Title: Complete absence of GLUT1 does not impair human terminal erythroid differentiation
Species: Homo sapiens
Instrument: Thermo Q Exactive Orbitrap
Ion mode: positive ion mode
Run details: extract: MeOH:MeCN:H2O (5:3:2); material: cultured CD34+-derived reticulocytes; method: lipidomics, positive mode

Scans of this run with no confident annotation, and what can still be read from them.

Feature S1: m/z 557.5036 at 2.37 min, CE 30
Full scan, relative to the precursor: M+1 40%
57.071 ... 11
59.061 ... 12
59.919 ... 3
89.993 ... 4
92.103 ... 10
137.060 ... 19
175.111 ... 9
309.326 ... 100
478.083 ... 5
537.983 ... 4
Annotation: Ranked ion formulas (unconfirmed): C36H65N2O2+ (60% of fragment height). If right, neutral C36H64N2O2, [M+H]+. Under C36H65N2O2+: assigned ions: 309.326 C20H41N2+, 137.060 C8H9O2+, 59.061 C2H7N2+, 57.071 C4H9+. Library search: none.

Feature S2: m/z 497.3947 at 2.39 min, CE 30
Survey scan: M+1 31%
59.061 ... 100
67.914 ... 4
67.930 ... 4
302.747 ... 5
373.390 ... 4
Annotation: Fragments with one fitting formula: 59.061 C2H7N2+. Ranked ion formulas (unconfirmed): C28H53N2O5+ (55% of fragment height). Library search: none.

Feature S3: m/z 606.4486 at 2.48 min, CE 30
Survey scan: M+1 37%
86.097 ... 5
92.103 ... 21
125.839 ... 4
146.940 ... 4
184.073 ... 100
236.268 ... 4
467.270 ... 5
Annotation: Ion C32H65NO7P+, likely [M+H]+ of C32H64NO7P; structure open. Class: Glycerophospholipids. A better scan would help confirm this. Confidence 0.76.
Peak formulas, by exact mass: 86.097 C5H12N+ | 184.073 C5H15NO4P+

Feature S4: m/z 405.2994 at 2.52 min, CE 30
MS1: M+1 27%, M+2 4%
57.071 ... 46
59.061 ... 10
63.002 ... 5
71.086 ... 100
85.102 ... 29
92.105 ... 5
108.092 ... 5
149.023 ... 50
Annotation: Ion C25H41O4+, likely [M+H]+ of C25H40O4; structure open. Class: Benzene and substituted derivatives. Confidence 0.96.
Peak formulas, by exact mass: 57.071 C4H9+ | 71.086 C5H11+ | 85.102 C6H13+ | 149.023 C8H5O3+
Candidates for C25H40O4 [M+H]+, with the chance of each: 1-O-heptyl 2-O-(8-methylnonyl) benzene-1,2-dicarboxylate, CCCCCCCOC(=O)c1ccccc1C(=O)OCCCCCCCC(C)C 0.20 | CC(C)CCCCCCCOC(=O)c1ccccc1C(=O)OCCCCC(C)C (in silico) 0.10 | CC(C)CCCCCCOC(=O)c1ccccc1C(=O)OCCCCCC(C)C 0.05 | CCCCCCCCCCOC(=O)c1ccccc1C(=O)OC(C(C)C)C(C)C 0.04 | other 0.61

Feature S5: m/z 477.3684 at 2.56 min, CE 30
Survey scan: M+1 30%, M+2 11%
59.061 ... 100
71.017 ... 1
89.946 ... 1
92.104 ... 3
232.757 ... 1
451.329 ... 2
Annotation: Fragments with one fitting formula: 59.061 C2H7N2+. Ranked ion formulas (unconfirmed): C28H49N2O4+ (60% of fragment height). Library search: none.

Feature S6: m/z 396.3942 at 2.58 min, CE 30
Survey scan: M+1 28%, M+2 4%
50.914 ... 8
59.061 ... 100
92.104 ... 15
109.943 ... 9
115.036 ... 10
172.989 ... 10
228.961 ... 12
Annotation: Fragments with one fitting formula: 59.061 C2H7N2+. Ranked ion formulas (unconfirmed): C24H50N3O+ (34% of fragment height). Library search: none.

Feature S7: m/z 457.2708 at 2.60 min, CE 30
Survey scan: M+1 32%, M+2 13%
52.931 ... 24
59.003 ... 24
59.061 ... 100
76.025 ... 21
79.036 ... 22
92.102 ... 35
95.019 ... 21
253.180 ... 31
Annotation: The ion is C26H42KO4+. This ion alone may not settle the call. Much of the strong signal is not assigned to this ion.

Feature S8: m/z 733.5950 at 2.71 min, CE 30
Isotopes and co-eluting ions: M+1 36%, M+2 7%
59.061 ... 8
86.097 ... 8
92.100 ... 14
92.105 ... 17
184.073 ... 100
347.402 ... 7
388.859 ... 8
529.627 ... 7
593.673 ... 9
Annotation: Fragments with one fitting formula: 86.097 C5H12N+, 59.061 C2H7N2+. No formula scored well. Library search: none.
